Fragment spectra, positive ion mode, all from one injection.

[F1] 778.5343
vs, over 50%: 184.073. s, 15 to 50%: 146.983 [C4H4O4P+] / 778.534 [C44H77NO8P+ (precursor)]. m, 4 to 15%: 577.511 / 185.076 / 756.544 / 595.469 / 467.258 [C25H40O6P+] / 300.895 / 339.286. w, up to 4%: 774.531 / 776.521 / 599.486 / 723.496 / 757.605.
Call: Ion C44H77NO8P+, likely [M+H]+ of C44H76NO8P; structure open. Likely class: Glycerophospholipids. (p = 0.90). It comes off at 855 s.

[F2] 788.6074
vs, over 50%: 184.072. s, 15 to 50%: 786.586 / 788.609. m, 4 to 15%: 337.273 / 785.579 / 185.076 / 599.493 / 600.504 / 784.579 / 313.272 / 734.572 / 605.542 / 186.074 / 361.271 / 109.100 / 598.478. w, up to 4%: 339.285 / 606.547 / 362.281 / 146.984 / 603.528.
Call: Tentative composition C44H85NO8P+. What was isolated is the M+2 isotope of that ion. It comes off at 732 s.

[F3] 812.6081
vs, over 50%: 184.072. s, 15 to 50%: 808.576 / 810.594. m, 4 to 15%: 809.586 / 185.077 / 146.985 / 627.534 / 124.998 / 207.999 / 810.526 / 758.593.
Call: Likely the lipid PC 38:4 (C46H84NO8P, [M+H]+). What was isolated is the M+2 isotope of that ion. (p = 0.80). It comes off at 612 s.

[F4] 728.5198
vs, over 50%: 184.073. s, 15 to 50%: 728.525 [C38H76NNaO8P+ (precursor)]. m, 4 to 15%: 146.984 [C4H4O4P+] / 523.477 / 185.076 / 125.001 / 725.552.
Call: Tentative composition C38H76NNaO8P+. Likely class: Glycerophospholipids. (p = 0.87). It comes off at 581 s.

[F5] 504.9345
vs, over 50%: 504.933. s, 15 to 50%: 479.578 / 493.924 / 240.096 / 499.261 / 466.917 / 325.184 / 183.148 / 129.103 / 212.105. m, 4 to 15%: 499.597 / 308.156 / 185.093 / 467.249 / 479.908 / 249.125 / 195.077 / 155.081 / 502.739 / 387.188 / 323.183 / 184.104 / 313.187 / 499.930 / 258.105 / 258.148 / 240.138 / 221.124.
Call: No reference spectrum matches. Formula: undetermined. By mass alone: 129.103 C6H13N2O+. It comes off at 194 s.

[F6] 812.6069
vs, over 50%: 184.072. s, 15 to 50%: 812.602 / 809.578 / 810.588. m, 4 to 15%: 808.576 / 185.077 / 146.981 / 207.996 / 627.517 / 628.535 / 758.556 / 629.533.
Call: Tentative composition C46H85NO8P+. Likely class: Glycerophospholipids. What was isolated is the M+2 isotope of that ion. (p = 0.85). It comes off at 652 s.

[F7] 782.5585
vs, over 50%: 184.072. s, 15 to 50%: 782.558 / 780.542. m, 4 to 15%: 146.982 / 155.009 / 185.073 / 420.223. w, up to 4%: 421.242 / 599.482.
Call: Tentative composition C44H79NO8P+. What was isolated is the M+2 isotope of that ion. It comes off at 737 s.

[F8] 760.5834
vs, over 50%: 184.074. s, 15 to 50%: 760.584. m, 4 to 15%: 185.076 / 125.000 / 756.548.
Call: Ion C42H83NO8P+, likely [M+H]+ of C42H82NO8P; structure open. Likely class: Glycerophospholipids. (p = 0.95). It comes off at 860 s.

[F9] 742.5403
vs, over 50%: 184.074. s, 15 to 50%: 742.538 [C39H78NNaO8P+ (precursor)] / 146.983 [C2H5NaO4P+] / 537.485. m, 4 to 15%: 740.549 / 559.472 / 185.076 / 164.010 [C2H8NNaO4P+] / 279.268 / 739.534 / 538.494 / 684.462 [C35H68NNaO8P+ (C4H10 lost)] / 125.001 / 738.536 / 109.102 [C8H13+] / 239.238 [C16H31O+]. w, up to 4%: 605.537 / 560.459 / 603.541.
Call: Tentative composition C39H78NNaO8P+. Likely class: Glycerophospholipids. (p = 0.82). It comes off at 671 s.

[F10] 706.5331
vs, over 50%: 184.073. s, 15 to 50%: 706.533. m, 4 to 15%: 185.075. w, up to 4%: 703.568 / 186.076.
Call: Ion C38H77NO8P+, likely [M+H]+ of C38H76NO8P; structure open. Likely class: Glycerophospholipids. This scan alone may not settle the call. (p = 0.80). It comes off at 605 s.

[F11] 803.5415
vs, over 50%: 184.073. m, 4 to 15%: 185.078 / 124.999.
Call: Tentative composition C46H77NO8P+. What was isolated is the M+1 isotope of that ion. (p = 0.73). It comes off at 826 s.

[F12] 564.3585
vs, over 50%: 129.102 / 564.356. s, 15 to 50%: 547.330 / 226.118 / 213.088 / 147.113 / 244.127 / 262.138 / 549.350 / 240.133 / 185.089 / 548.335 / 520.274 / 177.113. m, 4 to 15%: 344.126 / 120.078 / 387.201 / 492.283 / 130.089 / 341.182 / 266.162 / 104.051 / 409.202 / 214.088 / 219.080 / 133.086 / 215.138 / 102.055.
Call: Tentative composition C24H54NO13+. The call may need more than this one scan. Some main peaks are unassigned, so the spectrum may be mixed. It comes off at 234 s.

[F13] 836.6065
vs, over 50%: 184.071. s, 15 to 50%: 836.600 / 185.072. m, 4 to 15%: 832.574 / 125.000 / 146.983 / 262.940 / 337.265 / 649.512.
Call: Tentative composition C48H85NO8P+. What was isolated is the M+2 isotope of that ion. It comes off at 734 s.

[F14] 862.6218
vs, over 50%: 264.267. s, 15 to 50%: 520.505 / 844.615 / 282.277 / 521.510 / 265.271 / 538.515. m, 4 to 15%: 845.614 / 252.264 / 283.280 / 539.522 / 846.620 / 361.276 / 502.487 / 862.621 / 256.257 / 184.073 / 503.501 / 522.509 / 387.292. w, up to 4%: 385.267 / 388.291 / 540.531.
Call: The ion is C46H88NO13+. This scan alone may not settle the call. It comes off at 716 s.

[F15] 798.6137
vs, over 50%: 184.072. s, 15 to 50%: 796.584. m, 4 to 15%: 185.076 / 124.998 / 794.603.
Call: Ion C44H85N3O7P+, likely [M+NH4]+ of C44H81N2O7P; structure open. (p = 0.82). It comes off at 666 s.

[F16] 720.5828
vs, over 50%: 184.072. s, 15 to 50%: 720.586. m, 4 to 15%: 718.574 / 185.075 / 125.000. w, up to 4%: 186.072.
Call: Likely the lipid PC O-32:1 (C40H80NO7P, [M+H]+). What was isolated is the M+2 isotope of that ion. (p = 0.72). It comes off at 739 s.

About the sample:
Source: Homo sapiens
Acquired on: maXis
Clinical group: cystic fibrosis
Extract: ethyl acetate:methanol:water 2:2:1
Material: lung tissue
Project: Cystic Fibrosis Human lung tissue
MassIVE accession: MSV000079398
